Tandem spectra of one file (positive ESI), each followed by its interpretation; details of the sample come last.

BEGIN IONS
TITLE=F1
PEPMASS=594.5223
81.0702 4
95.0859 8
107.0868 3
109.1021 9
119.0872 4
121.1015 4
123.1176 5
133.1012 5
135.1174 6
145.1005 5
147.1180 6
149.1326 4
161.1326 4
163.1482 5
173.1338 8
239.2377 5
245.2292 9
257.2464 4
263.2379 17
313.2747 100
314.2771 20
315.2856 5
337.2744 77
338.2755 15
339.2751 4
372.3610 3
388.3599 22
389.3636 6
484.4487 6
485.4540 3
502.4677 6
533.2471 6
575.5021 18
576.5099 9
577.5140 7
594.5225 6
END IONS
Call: Fragments with one fitting formula: 173.1338 C13H17+, 147.1180 C11H15+, 135.1174 C10H15+, 109.1021 C8H13+, 95.0859 C7H11+. Tentative formulas, best first: C35H68N3O4+ (score 0.46, explains 69%). It comes off at 11.1 min.

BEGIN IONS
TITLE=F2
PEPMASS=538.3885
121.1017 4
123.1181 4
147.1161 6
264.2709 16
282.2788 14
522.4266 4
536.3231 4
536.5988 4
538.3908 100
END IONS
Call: Fragments with one fitting formula: 123.1181 C9H15+, 121.1017 C9H13+. It comes off at 11.4 min.

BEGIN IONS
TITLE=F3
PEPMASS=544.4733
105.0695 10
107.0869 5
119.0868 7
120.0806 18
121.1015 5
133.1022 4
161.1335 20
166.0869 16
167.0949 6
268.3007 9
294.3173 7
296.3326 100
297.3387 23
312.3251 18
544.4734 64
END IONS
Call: Fragments with one fitting formula: 161.1335 C12H17+, 119.0868 C9H11+. Tentative formulas, best first: C35H62NO3+ (score 0.62, explains 68%). The first would be C35H61NO3 as [M+H]+. It comes off at 11.5 min.

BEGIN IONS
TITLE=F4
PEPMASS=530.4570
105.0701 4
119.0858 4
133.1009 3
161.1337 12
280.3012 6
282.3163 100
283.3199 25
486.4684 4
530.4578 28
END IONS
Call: Fragments with one fitting formula: 161.1337 C12H17+. Tentative formulas, best first: C34H60NO3+ (score 0.45, explains 64%). It comes off at 11.5 min.

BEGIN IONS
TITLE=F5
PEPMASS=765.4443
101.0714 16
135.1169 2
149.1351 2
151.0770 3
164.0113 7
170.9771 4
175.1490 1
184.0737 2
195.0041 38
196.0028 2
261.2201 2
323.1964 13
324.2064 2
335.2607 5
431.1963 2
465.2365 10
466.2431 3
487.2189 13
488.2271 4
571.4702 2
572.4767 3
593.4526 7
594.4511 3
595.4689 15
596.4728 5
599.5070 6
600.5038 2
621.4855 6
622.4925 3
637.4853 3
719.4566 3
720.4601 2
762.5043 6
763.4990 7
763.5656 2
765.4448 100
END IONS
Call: Fragments with one fitting formula: 151.0770 C9H11O2+, 135.1169 C10H15+, 101.0714 C4H9N2O+. It comes off at 11.9 min.

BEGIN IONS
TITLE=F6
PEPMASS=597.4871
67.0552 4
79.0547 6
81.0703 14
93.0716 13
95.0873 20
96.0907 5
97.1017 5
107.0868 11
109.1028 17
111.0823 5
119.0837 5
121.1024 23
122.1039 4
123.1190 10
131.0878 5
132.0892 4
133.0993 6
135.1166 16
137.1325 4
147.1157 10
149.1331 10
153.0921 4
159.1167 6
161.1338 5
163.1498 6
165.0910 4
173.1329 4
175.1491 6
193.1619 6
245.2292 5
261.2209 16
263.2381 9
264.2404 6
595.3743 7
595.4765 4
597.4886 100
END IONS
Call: Fragments with one fitting formula: 163.1498 C12H19+, 149.1331 C11H17+, 121.1024 C9H13+, 107.0868 C8H11+, 81.0703 C6H9+. It comes off at 12.2 min.

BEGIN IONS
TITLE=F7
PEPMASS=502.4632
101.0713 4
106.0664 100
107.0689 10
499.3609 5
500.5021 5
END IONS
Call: Best ion formula, uncertain: C33H60NO2+. (p = 0.64). It comes off at 12.5 min.

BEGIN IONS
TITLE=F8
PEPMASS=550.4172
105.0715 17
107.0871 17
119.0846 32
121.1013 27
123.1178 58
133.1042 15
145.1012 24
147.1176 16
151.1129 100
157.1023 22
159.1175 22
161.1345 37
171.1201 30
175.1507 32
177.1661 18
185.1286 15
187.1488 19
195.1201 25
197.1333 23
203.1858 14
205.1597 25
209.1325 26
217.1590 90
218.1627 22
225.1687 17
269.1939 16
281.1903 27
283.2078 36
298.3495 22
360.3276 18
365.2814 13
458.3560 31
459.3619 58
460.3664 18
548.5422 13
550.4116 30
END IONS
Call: Fragments with one fitting formula: 159.1175 C12H15+, 157.1023 C12H13+, 151.1129 C10H15O+, 123.1178 C9H15+, 121.1013 C9H13+. It comes off at 12.7 min.

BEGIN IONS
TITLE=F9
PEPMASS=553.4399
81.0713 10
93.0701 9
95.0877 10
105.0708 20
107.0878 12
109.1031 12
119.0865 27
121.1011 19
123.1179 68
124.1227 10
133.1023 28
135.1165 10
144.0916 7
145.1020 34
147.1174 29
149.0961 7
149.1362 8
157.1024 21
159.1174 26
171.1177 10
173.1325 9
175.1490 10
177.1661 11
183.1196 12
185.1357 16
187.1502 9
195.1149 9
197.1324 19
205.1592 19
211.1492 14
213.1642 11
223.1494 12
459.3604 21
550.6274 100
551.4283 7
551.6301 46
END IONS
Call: Ion formula C40H57O+; adduct and structure open. Class: Prenol lipids. (p = 0.96). It comes off at 12.9 min.

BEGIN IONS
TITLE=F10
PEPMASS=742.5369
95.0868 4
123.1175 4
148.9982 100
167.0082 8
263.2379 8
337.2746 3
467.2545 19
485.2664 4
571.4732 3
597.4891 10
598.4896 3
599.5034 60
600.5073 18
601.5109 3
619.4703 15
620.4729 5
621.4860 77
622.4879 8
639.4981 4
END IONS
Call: Assigned ions: 639.4981 C34H72O8P+, 263.2379 C18H31O+, 123.1175 C9H15+, 95.0868 C7H11+. Ion formula C41H77NO8P+; adduct and structure open. It comes off at 13.0 min.

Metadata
Source given for the study: food metagenome
Instrument: maXis
Extract: ethanol-water
Material: food
Method: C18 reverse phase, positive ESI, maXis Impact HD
Study: GFOP - Food - Plate1-26;28
